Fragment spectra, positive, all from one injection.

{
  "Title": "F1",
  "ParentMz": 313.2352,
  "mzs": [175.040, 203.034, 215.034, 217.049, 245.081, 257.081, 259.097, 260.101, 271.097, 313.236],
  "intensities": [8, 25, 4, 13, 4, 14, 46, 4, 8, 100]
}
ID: Best ion formula, uncertain: C16H34NaO4+. Another ion of the same compound would help confirm this. Eluted at 408 s.

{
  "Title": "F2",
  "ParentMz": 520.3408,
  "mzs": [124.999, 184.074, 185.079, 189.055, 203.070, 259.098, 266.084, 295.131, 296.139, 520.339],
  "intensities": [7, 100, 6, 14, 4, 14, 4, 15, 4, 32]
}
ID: Tentatively the lipid LPC 18:2 (C26H50NO7P, [M+H]+). Eluted at 410 s.
Assigned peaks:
  124.999 C2H6O4P+
  184.074 C5H15NO4P+
  189.055 C11H9O3+
  203.070 C12H11O3+
  295.131 C12H24O6P+
  520.339 C26H51NO7P+ precursor

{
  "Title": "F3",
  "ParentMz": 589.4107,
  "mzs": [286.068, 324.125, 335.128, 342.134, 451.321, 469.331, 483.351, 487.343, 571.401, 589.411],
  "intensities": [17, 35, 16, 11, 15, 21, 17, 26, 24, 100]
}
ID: Best ion formula, uncertain: C35H57O7+. Eluted at 411 s.

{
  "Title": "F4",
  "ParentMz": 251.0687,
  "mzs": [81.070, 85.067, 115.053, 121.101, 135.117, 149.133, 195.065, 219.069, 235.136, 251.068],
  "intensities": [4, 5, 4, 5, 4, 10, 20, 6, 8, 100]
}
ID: By mass alone: 81.070 C6H9+. Eluted at 412 s.

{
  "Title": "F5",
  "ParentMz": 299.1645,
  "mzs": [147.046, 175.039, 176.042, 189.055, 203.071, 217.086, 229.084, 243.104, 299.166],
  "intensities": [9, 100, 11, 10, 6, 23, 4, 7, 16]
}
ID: C19H23O3+; most likely C19H22O3 as [M+H]+. No structure assigned. This scan alone may not settle the call. Eluted at 414 s.
Assigned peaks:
  175.039 C10H7O3+ loss of C9H16
  189.055 C11H9O3+ loss of C8H14
  203.071 C12H11O3+ loss of C7H12
  217.086 C13H13O3+ loss of C6H10
  299.166 C19H23O3+ precursor

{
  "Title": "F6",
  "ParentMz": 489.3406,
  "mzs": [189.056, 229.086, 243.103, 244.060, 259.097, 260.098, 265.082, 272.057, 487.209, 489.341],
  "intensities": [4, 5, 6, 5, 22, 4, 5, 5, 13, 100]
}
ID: Best ion formula, uncertain: C24H50NaO8+. Another ion of the same compound would help confirm this. Eluted at 416 s.

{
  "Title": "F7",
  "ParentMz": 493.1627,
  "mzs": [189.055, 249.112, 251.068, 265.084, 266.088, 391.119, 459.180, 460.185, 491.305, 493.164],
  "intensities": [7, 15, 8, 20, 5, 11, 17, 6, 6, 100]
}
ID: Best ion formula, uncertain: C29H26NaO6+. This scan alone may not settle the call. Eluted at 420 s.

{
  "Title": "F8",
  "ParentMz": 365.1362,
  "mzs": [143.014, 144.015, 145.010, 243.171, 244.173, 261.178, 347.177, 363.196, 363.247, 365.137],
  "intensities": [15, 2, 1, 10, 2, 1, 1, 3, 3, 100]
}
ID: Ion formula C20H22NaO5+; adduct and structure open. Another ion of the same compound would help confirm this. Eluted at 422 s.

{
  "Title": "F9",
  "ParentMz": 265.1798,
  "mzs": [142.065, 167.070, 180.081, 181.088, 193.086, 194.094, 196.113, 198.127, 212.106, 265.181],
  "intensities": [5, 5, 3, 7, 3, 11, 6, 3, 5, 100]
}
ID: C16H25O3+; most likely C16H24O3 as [M+H]+. No structure assigned. Eluted at 424 s.

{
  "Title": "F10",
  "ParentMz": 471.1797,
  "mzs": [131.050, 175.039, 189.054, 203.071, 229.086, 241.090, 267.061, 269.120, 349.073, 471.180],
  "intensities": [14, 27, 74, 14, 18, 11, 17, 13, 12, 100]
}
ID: Best ion formula, uncertain: C29H27O6+. This scan alone may not settle the call. Eluted at 425 s.
Assigned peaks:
  175.039 C10H7O3+
  189.054 C11H9O3+
  229.086 C14H13O3+
  471.180 C29H27O6+ precursor

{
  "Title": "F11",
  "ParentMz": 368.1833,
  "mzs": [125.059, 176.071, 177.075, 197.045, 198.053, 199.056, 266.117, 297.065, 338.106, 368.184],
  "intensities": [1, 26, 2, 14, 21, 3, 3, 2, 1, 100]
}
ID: C20H27NNaO4+; most likely C20H27NO4 as [M+Na]+. No structure assigned. Eluted at 426 s.
Assigned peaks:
  176.071 C10H10NO2+ loss of C10H17NaO2
  197.045 C10H8NNaO2+•
  198.053 C10H9NNaO2+ loss of C10H18O2
  266.117 C17H16NO2+ loss of C3H11NaO2
  368.184 C20H27NNaO4+ precursor

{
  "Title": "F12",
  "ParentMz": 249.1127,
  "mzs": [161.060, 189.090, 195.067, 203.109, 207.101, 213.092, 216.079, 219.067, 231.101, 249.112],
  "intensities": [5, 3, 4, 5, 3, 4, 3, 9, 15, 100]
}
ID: Ion formula C14H17O4+; adduct and structure open. Eluted at 426 s.

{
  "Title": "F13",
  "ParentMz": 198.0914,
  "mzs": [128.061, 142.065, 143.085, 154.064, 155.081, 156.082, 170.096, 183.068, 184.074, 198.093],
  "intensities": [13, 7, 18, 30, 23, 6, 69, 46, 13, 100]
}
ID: Best ion formula, uncertain: C13H12NO+. This spectrum alone may not be enough to confirm it. Eluted at 426 s.
Assigned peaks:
  142.065 C10H8N+ loss of C3H4O
  143.085 C11H11+ loss of C2HNO
  170.096 C12H12N+ loss of CO
  183.068 C12H9NO+•
  198.093 C13H12NO+ precursor
Possible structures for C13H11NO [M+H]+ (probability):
  0.50 4-phenylbenzamide, NC(=O)c1ccc(-c2ccccc2)cc1
  0.50 not listed

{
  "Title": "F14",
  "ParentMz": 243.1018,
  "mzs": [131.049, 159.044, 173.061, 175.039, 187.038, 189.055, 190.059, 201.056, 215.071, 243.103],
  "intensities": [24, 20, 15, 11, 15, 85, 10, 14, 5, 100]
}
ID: Losses from the precursor: C3H6 to 201.056, C4H8 to 187.038, C5H8 to 175.039. Eluted at 428 s.

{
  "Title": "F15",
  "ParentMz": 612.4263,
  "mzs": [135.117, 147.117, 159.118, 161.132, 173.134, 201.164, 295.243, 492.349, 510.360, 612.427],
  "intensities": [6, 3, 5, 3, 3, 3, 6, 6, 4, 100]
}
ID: Best ion formula, uncertain: C37H58NO6+. Eluted at 434 s.
Assigned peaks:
  135.117 C10H15+
  147.117 C11H15+
  161.132 C12H17+
  201.164 C15H21+
  295.243 C22H31+
  612.427 C37H58NO6+ precursor

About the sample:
Species: Citrus sinensis
MS platform: maXis 4G
Preparation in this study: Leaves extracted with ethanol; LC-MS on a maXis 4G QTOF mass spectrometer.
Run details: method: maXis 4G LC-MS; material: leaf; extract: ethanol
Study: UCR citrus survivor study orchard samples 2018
